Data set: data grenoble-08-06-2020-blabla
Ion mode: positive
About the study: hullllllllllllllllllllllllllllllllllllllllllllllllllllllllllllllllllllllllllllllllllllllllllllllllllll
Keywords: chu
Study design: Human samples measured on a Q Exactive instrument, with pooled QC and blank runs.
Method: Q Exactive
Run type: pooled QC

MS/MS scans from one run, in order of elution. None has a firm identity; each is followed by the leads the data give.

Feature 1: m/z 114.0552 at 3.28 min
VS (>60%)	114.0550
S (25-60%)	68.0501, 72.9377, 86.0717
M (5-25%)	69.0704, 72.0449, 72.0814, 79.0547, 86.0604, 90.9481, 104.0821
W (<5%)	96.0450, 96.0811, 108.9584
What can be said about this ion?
C5H8NO2+; most likely C5H7NO2 as [M+H]+. No structure assigned.

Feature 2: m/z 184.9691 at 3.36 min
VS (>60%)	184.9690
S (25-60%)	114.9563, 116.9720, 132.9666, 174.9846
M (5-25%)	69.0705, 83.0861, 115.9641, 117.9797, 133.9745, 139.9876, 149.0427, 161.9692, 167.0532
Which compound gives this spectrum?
Likely inorganic or metal-containing ion.

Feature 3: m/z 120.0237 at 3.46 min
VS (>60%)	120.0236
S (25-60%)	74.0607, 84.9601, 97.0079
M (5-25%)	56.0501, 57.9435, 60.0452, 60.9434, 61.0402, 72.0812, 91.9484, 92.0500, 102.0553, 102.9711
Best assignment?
Fragments with one fitting formula: 60.0452 C2H6NO+, 56.0501 C3H6N+.

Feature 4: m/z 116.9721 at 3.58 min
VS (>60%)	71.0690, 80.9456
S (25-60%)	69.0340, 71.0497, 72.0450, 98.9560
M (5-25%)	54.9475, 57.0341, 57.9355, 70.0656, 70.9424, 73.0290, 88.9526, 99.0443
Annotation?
Unknown.

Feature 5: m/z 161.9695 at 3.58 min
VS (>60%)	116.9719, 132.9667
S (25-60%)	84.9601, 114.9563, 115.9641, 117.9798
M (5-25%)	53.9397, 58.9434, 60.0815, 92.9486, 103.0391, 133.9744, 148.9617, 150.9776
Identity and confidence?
Likely inorganic or metal-containing ion.

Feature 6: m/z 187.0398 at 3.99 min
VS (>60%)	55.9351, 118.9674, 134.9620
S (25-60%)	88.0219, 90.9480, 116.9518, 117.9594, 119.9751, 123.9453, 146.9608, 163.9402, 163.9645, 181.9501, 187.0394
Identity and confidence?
Likely inorganic or metal-containing ion.

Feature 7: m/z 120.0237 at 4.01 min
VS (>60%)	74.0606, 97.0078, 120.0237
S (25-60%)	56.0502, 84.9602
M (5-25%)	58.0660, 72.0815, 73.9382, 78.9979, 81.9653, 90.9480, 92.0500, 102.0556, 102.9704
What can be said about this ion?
Fragments with one fitting formula: 56.0502 C3H6N+.

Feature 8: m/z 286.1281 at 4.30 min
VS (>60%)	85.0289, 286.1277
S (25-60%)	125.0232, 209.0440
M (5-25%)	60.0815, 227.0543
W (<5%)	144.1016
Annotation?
Neutral losses: C3H9N to 227.0543. Fragments with one fitting formula: 85.0289 C4H5O2+, 60.0815 C3H10N+. Commonly read as 85.0289 (the acylcarnitine marker), though other structures fit.

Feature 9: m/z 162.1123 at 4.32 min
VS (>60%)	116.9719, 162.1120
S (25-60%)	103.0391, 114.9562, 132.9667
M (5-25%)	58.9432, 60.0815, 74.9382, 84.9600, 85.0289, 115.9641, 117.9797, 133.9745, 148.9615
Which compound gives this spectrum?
Ion formula C7H16NO3+; adduct and structure open. Some main peaks are unassigned, so the spectrum may be mixed.

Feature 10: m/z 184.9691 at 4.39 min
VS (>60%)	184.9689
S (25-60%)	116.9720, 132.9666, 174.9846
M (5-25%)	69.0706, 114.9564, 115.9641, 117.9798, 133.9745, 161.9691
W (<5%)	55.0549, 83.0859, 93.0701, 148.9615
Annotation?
Likely inorganic or metal-containing ion.

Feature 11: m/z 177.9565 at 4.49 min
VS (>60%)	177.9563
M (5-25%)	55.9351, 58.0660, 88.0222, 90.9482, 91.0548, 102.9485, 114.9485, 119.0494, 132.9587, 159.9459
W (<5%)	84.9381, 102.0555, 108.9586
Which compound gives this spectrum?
Likely inorganic or metal-containing ion.

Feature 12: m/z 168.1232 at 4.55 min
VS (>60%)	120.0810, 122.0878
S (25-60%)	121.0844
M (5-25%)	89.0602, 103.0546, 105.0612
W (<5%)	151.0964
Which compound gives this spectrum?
Ion formula C6H18NO4+; adduct and structure open. A better scan would help confirm this. Some main peaks are unassigned, so the spectrum may be mixed.

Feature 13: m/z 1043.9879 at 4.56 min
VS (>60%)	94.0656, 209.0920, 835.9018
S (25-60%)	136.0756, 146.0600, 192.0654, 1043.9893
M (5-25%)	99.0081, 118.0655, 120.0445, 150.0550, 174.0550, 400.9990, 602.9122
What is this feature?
Fragments with one fitting formula: 118.0655 C8H8N+, 99.0081 C4H3O3+, 94.0656 C6H8N+.

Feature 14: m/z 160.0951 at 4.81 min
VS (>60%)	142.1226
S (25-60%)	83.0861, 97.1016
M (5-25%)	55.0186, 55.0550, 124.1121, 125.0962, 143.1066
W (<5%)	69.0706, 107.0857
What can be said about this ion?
Ion formula C10H11N2+; adduct and structure open. The selected precursor is its M+1 isotope peak.

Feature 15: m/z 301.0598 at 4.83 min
VS (>60%)	301.0601 [C10H13N4O5S+ (precursor)]
S (25-60%)	70.0407, 89.0603 [C4H9O2+], 94.0657 [C6H8N+], 99.0445 [C5H7O2+], 122.0602 [C7H8NO+], 168.0654 [C8H10NO3+], 284.1784
M (5-25%)	96.0813 [C6H10N+], 163.0866 [C9H11N2O+], 188.0377 [C7H10NO3S+], 207.0763 [C10H11N2O3+ (H2N2O2S lost)], 259.1071, 283.0497 [C10H11N4O4S+ (H2O lost)]
What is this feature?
[M+H]+ of C10H12N4O5S; best candidate, uncertain: Tazobactam, CC1(Cn2ccnn2)C(C(=O)O)N2C(=O)CC2S1(=O)=O. Likely class: Carboxylic acids and derivatives.
Candidates for C10H12N4O5S [M+H]+, with the chance of each: Tazobactam, CC1(Cn2ccnn2)C(C(=O)O)N2C(=O)CC2S1(=O)=O 66%; CC1C(=O)N2C(C(=O)O)C(C)(n3ccnn3)S(=O)(=O)C12 9%; CC(C1C(C(=O)O)N2C(=O)CC2S1(=O)=O)n1ccnn1 6%; CC1(n2ccnn2)CS(=O)(=O)C2CC(=O)N2C1C(=O)O 5%; something else 14%

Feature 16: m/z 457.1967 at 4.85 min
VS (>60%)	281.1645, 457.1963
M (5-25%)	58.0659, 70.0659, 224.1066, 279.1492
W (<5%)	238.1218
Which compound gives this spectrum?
C24H29N2O7+; most likely C24H28N2O7 as [M+H]+. No structure assigned.

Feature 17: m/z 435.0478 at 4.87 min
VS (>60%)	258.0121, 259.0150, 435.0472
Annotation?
Best ion formula, uncertain: C16H16N2NaO9S+. Another ion of the same compound would help confirm this.

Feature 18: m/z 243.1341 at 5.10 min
VS (>60%)	84.0450 [C4H6NO+], 130.0500 [C5H8NO3+]
S (25-60%)	69.0706 [C5H9+], 86.0970 [C5H12N+], 129.0661 [C5H9N2O2+], 147.0764 [C5H11N2O3+ (C6H8O lost)], 197.1286 [C10H17N2O2+ (CH2O2 lost)], 243.1349 [C11H19N2O4+ (precursor)]
M (5-25%)	83.0610 [C4H7N2+], 97.0653 [C6H9O+], 101.0713 [C4H9N2O+], 114.0916 [C6H12NO+], 132.1022 [C6H14NO2+], 226.1073 [C11H16NO4+ (NH3 lost)]
What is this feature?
C11H19N2O4+; most likely C11H18N2O4 as [M+H]+. No structure assigned. Likely class: Carboxylic acids and derivatives.

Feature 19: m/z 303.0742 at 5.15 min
VS (>60%)	303.0740 [C13H16KN2O4+ (precursor)]
M (5-25%)	67.9108, 70.0664 [C4H8N+], 73.9211, 84.0451 [C4H6NO+], 86.0969 [C5H12N+], 130.0500 [C5H8NO3+], 130.9930, 147.0773 [C5H11N2O3+]
What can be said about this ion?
Ion formula C13H16KN2O4+; adduct and structure open. Likely class: Carboxylic acids and derivatives. Another ion of the same compound would help confirm this.

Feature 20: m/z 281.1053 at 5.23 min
VS (>60%)	60.0816 [C3H10N+], 180.0210 [C9H7ClNO+], 222.0316 [C11H9ClNO2+ (C3H9N lost)]
S (25-60%)	281.1038 [C14H18ClN2O2+ (precursor)]
M (5-25%)	123.1169 [C9H15+], 152.0265 [C8H7ClN+], 208.1329
W (<5%)	81.0704 [C6H9+], 107.0494 [C7H7O+], 121.0648 [C8H9O+]
Which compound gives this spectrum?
C14H18ClN2O2+; most likely C14H18ClN2O2 as [M]+. No structure assigned.
Candidates for C14H18ClN2O2 [M]+, with the chance of each: C[N+](C)(C)C(Cc1c[nH]c2ccc(Cl)cc12)C(=O)O (in silico) 7%; C[N+](C)(C)C(Cc1c[nH]c2c(Cl)cccc12)C(=O)O (in silico) 5%; something else 88%

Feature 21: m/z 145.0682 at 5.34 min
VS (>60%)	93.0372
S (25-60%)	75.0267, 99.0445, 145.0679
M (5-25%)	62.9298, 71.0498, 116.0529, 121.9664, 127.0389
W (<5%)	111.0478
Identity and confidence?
Tentative formulas, best first: C7H13OS+ 0.51. Under C7H13OS+: fragment formulas: 93.0372 C3H9OS+, 75.0267 C3H7S+, 71.0498 C4H7O+.

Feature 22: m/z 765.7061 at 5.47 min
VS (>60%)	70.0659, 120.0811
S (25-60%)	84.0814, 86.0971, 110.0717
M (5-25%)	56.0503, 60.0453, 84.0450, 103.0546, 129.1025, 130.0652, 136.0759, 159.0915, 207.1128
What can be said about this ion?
Fragments with one fitting formula: 136.0759 C8H10NO+, 130.0652 C9H8N+, 129.1025 C6H13N2O+, 120.0811 C8H10N+, 110.0717 C5H8N3+, 103.0546 C8H7+, 86.0971 C5H12N+, 84.0814 C5H10N+, 84.0450 C4H6NO+, 70.0659 C4H8N+. Commonly read as 136.0759 (tyrosine immonium), 120.0811 (phenylalanine immonium), 110.0717 (histidine immonium), though other structures fit.

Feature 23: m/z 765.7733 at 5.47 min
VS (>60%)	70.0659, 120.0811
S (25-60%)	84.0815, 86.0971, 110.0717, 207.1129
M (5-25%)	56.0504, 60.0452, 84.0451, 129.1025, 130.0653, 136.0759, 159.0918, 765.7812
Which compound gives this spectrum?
Fragments with one fitting formula: 159.0918 C10H11N2+, 136.0759 C8H10NO+, 130.0653 C9H8N+, 129.1025 C6H13N2O+, 120.0811 C8H10N+, 110.0717 C5H8N3+, 86.0971 C5H12N+, 84.0815 C5H10N+, 84.0451 C4H6NO+, 70.0659 C4H8N+. Commonly read as 159.0918 (tryptophan immonium), 136.0759 (tyrosine immonium), 120.0811 (phenylalanine immonium), though other structures fit.

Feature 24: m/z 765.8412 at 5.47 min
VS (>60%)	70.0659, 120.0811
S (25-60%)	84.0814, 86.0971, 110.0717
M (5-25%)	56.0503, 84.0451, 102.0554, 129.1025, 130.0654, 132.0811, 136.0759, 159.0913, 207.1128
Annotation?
Fragments with one fitting formula: 136.0759 C8H10NO+, 132.0811 C9H10N+, 130.0654 C9H8N+, 129.1025 C6H13N2O+, 120.0811 C8H10N+, 110.0717 C5H8N3+, 102.0554 C4H8NO2+, 86.0971 C5H12N+, 84.0814 C5H10N+, 84.0451 C4H6NO+, 70.0659 C4H8N+. Commonly read as 136.0759 (tyrosine immonium), 120.0811 (phenylalanine immonium), 110.0717 (histidine immonium), though other structures fit.

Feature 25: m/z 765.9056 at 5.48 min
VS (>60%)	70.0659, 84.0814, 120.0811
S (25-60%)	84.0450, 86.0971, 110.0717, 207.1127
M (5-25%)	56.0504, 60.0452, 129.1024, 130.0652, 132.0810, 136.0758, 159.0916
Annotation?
Fragments with one fitting formula: 136.0758 C8H10NO+, 132.0810 C9H10N+, 130.0652 C9H8N+, 129.1024 C6H13N2O+, 120.0811 C8H10N+, 110.0717 C5H8N3+, 86.0971 C5H12N+, 84.0814 C5H10N+, 84.0450 C4H6NO+, 70.0659 C4H8N+. Commonly read as 136.0758 (tyrosine immonium), 120.0811 (phenylalanine immonium), 110.0717 (histidine immonium), though other structures fit.

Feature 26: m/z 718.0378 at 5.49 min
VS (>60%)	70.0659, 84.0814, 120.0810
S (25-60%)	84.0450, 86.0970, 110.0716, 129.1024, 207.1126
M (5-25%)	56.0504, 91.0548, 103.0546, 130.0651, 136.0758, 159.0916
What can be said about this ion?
Fragments with one fitting formula: 136.0758 C8H10NO+, 130.0651 C9H8N+, 129.1024 C6H13N2O+, 120.0810 C8H10N+, 110.0716 C5H8N3+, 103.0546 C8H7+, 91.0548 C7H7+, 86.0970 C5H12N+, 84.0814 C5H10N+, 84.0450 C4H6NO+, 70.0659 C4H8N+. Commonly read as 136.0758 (tyrosine immonium), 130.0651 (indole methylene), 120.0810 (phenylalanine immonium), though other structures fit.

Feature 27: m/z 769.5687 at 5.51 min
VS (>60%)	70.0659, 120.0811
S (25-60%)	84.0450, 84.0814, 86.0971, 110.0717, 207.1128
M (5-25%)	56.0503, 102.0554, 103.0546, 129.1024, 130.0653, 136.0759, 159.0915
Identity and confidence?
Fragments with one fitting formula: 136.0759 C8H10NO+, 130.0653 C9H8N+, 129.1024 C6H13N2O+, 120.0811 C8H10N+, 110.0717 C5H8N3+, 103.0546 C8H7+, 102.0554 C4H8NO2+, 86.0971 C5H12N+, 84.0814 C5H10N+, 84.0450 C4H6NO+, 70.0659 C4H8N+. Commonly read as 136.0759 (tyrosine immonium), 120.0811 (phenylalanine immonium), 110.0717 (histidine immonium), though other structures fit.

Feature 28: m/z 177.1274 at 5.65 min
VS (>60%)	149.0961 [C10H13O+ (C2H4 lost)]
S (25-60%)	102.0554, 107.0496 [C7H7O+ (C5H10 lost)]
M (5-25%)	55.9351, 56.0503, 88.0222, 101.0424, 128.9510, 129.0369, 135.0805 [C9H11O+ (C3H6 lost)], 146.9613, 177.1275 [C12H17O+ (precursor)]
W (<5%)	91.0545 [C7H7+ (C5H10O lost)], 125.0029
What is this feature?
Ion formula C12H17O+; adduct and structure open. A better scan would help confirm this.

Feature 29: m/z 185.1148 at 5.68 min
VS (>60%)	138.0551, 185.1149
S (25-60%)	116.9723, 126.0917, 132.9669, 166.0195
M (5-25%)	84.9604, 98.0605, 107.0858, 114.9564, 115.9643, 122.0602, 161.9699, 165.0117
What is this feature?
Likely inorganic or metal-containing ion. A better scan would help confirm this.
